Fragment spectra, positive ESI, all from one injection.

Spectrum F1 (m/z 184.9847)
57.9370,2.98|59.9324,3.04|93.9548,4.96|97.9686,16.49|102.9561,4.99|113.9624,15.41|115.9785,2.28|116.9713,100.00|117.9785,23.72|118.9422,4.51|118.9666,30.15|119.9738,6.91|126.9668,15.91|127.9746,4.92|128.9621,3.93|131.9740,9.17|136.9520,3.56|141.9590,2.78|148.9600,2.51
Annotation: Reads as inorganic or metal-containing ion. Estimated probability 0.80. Eluted at 747 s.

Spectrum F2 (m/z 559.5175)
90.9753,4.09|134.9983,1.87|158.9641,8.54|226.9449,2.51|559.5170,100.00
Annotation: Reads as inorganic or metal-containing ion. A better scan would help confirm this. Estimated probability 0.75. Eluted at 721 s.

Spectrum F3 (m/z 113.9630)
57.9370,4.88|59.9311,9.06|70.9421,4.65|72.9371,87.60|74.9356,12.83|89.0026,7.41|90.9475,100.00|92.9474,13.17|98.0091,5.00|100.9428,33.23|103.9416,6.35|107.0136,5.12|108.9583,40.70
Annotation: Reads as inorganic or metal-containing ion. Estimated probability 0.80. Eluted at 749 s.

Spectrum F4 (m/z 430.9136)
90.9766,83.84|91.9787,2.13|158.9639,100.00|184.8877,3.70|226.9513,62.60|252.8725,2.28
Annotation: Reads as inorganic or metal-containing ion. Estimated probability 0.80. Eluted at 742 s.

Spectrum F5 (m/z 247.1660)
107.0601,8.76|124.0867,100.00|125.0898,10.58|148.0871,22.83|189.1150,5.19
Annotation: Ion formula probably C12H19N6+. Estimated probability 0.74. Eluted at 740 s.
Fragment ions: 189.1150 C10H13N4+ loss of C2H6N2; 148.0871 C8H10N3+ loss of C4H9N3; 124.0867 C6H10N3+ loss of C6H9N3; 107.0601 C6H7N2+ loss of C6H12N4

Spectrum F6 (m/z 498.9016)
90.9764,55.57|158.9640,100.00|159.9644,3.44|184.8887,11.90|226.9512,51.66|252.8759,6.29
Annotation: Reads as salt cluster ion (C7H3O10F6Na6+). Estimated probability 0.96. Eluted at 740 s.

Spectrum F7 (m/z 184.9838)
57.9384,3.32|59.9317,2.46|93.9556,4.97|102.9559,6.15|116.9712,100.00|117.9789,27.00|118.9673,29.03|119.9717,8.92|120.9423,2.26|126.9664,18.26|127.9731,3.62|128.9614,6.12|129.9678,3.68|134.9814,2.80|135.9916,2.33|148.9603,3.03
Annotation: Reads as inorganic or metal-containing ion. Estimated probability 0.80. Eluted at 688 s.

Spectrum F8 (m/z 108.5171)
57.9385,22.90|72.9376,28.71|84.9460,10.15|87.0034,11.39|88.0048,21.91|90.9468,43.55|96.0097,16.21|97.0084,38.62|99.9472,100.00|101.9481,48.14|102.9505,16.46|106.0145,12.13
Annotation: Reads as inorganic or metal-containing ion. A better scan would help confirm this. Estimated probability 0.73. Eluted at 747 s.

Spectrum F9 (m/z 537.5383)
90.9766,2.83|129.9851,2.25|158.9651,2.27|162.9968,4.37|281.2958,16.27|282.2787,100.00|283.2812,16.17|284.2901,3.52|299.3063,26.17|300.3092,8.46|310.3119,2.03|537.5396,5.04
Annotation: [M+H]+ of C34H68N2O2; a weak lead is N-[2-(hexadecanoylamino)ethyl]hexadecanamide, CCCCCCCCCCCCCCCC(=O)NCCNC(=O)CCCCCCCCCCCCCCC or something close to it. Likely class: Fatty Acyls. Estimated probability 0.68. Eluted at 724 s.
Structure candidates for C34H68N2O2 [M+H]+, most likely first: N-[2-(hexadecanoylamino)ethyl]hexadecanamide, CCCCCCCCCCCCCCCC(=O)NCCNC(=O)CCCCCCCCCCCCCCC (68%); none of these (32%)
Fragment ions: 537.5396 C34H69N2O2+ (precursor); 299.3063 C18H39N2O+; 282.2787 C18H36NO+; 281.2958 C18H37N2+

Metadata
MS platform: impact
Run type: blank
Method: C18 reversed-phase UHPLC, positive mode, Bruker maXis Impact
